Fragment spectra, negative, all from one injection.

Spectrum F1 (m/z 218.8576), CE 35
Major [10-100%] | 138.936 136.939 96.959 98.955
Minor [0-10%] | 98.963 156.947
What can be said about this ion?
Likely inorganic or metal-containing ion. Observed at 14.7 min.

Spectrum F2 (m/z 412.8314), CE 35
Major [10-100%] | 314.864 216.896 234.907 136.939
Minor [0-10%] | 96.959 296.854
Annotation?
Likely inorganic or metal-containing ion. Observed at 14.7 min.

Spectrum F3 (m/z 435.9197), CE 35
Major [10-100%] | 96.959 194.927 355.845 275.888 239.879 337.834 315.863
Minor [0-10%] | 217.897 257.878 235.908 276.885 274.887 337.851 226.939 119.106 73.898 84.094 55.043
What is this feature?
Likely inorganic or metal-containing ion. Observed at 14.7 min.

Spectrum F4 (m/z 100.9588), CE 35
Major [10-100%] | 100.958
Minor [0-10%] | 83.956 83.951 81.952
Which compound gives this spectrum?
Likely inorganic or metal-containing ion. Observed at 14.8 min.

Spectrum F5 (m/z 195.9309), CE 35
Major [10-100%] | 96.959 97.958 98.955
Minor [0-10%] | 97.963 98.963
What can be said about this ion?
Likely inorganic or metal-containing ion. The spectrum may be mixed. Observed at 14.8 min.

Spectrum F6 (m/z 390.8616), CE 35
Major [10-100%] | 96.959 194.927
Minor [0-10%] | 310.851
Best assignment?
Probably not a sample metabolite as such: copper adduct ion, CuC5HN4O11Cl-. Observed at 14.8 min.

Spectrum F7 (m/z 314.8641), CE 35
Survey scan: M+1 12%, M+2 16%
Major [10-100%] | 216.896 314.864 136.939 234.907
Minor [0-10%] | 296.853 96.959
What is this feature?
Likely inorganic or metal-containing ion. Observed at 14.8 min.

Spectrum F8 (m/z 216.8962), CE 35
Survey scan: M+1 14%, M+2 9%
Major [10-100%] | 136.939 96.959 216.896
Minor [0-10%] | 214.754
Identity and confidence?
Likely inorganic or metal-containing ion. Observed at 14.8 min.

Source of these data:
Instrument: Q Exactive
This injection: method: HILIC negative mode DDA; time: 48 hours; setting: Puget Sound seawater, 8 m depth, summer; material: marine particulate matter on filter; dose: 90 nM; treatment: 13C7,15N-labelled homarine; latitude and longitude as deposited: 48.15 N, 123.01 W
Data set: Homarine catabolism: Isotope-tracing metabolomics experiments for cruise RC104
